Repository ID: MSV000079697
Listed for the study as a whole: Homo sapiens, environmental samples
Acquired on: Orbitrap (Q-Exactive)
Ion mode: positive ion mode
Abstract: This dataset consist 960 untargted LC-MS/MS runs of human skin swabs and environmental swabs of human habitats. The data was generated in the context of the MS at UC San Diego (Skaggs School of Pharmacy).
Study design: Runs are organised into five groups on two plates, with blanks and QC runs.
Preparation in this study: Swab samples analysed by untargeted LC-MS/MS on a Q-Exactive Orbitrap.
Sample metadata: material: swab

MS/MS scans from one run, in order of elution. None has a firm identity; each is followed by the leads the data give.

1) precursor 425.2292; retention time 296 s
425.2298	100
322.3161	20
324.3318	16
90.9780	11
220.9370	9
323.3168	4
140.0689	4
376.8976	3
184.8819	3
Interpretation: Ion formula probably C24H34NaO5+. This ion alone may not settle the call.

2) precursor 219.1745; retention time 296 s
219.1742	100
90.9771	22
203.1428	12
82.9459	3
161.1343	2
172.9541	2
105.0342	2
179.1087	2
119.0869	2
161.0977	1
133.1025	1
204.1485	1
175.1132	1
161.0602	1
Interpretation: Ion formula probably C15H23O+.

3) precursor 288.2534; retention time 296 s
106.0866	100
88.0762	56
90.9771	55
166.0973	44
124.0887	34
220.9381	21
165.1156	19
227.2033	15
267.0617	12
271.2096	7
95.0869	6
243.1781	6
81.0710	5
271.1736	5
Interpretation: [M+H]+ of C16H33NO3; probably Lauryl diethanolamide, CCCCCCCCCCCC(=O)N(CCO)CCO or a near isomer. Likely class: Fatty Acyls. Estimated probability 0.71.
Structure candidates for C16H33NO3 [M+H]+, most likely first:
  0.71 Lauryl diethanolamide, CCCCCCCCCCCC(=O)N(CCO)CCO
  0.29 other

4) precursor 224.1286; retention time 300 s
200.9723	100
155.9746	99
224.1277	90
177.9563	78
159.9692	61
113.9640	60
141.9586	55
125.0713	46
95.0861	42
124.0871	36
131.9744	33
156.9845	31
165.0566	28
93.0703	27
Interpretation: Mass differences fit C3H9N to 165.0566, C5H7NO3 to 95.0861. Ion formula probably C12H18NO3+. This spectrum alone may not be enough to confirm it. Some main peaks are unassigned, so the spectrum may be mixed.

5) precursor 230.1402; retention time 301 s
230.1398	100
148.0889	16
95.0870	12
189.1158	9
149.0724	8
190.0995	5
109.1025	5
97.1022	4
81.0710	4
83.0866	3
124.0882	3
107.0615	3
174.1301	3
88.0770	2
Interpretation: Ion formula probably C12H16N5+. This spectrum alone may not be enough to confirm it.

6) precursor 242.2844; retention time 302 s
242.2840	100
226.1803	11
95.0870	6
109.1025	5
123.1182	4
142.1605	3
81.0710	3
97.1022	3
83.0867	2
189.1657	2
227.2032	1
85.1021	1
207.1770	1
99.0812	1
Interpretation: Ion formula probably C16H36N+.

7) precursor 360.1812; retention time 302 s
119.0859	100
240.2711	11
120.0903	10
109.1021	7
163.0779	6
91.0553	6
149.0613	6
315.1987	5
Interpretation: Ion formula probably C20H26NO5+. A better scan would help confirm this. Estimated probability 0.86.

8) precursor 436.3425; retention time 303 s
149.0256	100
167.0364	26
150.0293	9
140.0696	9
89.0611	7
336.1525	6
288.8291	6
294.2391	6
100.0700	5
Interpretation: The ion is C26H46NO4+. A better scan would help confirm this.
